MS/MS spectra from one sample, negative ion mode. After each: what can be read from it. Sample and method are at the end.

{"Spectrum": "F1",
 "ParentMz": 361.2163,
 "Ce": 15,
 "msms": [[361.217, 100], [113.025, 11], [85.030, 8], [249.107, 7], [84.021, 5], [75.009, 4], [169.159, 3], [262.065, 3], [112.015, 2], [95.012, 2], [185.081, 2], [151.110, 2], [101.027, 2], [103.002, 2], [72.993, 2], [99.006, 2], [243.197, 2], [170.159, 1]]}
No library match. Formula: undetermined. Eluted at 7.6 min.

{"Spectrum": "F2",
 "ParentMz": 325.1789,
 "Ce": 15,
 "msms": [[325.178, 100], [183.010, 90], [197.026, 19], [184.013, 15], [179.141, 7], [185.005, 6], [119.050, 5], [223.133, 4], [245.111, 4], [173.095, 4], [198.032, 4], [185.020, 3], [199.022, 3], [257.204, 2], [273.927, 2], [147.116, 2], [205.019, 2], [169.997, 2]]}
Probably not a sample metabolite as such: iron adduct ion, FeC12H33N2O4-. Eluted at 7.8 min.

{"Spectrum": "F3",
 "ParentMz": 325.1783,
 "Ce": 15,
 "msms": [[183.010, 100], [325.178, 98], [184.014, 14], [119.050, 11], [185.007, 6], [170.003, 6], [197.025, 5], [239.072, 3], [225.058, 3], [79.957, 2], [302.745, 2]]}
Probably not a sample metabolite as such: iron adduct ion, FeC12H33N2O4-. Eluted at 7.9 min.

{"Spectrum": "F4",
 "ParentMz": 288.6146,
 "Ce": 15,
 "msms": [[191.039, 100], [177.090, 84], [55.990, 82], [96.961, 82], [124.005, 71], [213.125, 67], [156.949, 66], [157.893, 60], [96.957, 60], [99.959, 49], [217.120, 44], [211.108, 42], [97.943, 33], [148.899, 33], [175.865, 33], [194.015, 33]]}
Reads as multiply charged ion. Another ion of the same compound would help confirm this. Eluted at 7.9 min.

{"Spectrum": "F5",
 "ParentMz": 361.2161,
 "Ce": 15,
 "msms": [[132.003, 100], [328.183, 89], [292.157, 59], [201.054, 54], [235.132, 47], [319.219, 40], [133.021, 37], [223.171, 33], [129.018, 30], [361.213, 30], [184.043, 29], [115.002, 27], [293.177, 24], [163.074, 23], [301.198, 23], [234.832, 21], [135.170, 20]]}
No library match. Ranked ion formulas (unconfirmed): C17H33N2O4S-, score 0.22. Eluted at 7.9 min.

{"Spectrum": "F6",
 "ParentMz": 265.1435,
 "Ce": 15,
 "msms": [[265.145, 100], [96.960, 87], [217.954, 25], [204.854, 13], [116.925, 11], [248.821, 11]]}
Tentative composition C15H21O4-. A better scan would help confirm this. Eluted at 8.1 min.

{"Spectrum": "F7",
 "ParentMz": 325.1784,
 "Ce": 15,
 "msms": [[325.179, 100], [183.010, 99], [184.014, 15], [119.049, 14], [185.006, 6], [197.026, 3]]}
Probably not a sample metabolite as such: iron adduct ion, FeC12H33N2O4-. Eluted at 8.1 min.

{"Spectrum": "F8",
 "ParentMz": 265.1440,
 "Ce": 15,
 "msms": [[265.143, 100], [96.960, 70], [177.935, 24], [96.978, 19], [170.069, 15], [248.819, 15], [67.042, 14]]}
Tentative composition C15H21O4-. A better scan would help confirm this. Much of the strong signal is not assigned to this ion. Eluted at 8.2 min.

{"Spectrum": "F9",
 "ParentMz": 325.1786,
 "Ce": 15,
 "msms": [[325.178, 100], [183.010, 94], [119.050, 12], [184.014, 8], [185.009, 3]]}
Probably not a sample metabolite as such: iron adduct ion, FeC12H33N2O4-. Eluted at 8.3 min.

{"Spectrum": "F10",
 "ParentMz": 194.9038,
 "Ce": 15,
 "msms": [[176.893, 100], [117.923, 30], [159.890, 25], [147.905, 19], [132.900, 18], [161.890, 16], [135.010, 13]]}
Reads as inorganic or metal-containing ion. The spectrum may be mixed. Eluted at 8.3 min.

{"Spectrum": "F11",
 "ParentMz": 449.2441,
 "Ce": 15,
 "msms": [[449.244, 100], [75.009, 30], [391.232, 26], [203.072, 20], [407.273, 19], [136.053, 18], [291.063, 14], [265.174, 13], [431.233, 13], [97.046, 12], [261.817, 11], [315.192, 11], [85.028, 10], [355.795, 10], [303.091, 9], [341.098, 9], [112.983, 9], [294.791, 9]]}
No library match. Formula: undetermined. Neutral losses: H2O to 431.233. Eluted at 8.4 min.

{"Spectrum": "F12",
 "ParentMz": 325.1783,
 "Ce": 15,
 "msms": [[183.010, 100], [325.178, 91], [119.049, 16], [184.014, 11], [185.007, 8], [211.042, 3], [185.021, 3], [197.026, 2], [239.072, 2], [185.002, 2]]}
Probably not a sample metabolite as such: iron adduct ion, FeC12H33N2O4-. Eluted at 8.4 min.

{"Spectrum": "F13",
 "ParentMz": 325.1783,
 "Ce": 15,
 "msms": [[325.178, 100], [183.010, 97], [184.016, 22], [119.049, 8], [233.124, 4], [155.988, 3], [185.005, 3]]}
Probably not a sample metabolite as such: iron adduct ion, FeC12H33N2O4-. Eluted at 8.5 min.

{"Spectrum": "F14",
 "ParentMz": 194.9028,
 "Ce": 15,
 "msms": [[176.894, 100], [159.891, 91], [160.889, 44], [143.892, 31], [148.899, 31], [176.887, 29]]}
Reads as inorganic or metal-containing ion. A better scan would help confirm this. The spectrum may be mixed. Eluted at 8.6 min.

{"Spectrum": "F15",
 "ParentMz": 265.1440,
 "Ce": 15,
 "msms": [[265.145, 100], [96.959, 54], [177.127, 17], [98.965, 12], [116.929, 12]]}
Ion formula C15H21O4-; adduct and structure open. A better scan would help confirm this. Eluted at 8.6 min.

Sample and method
Mass spectrometer: Waters SYNAPT G2-S
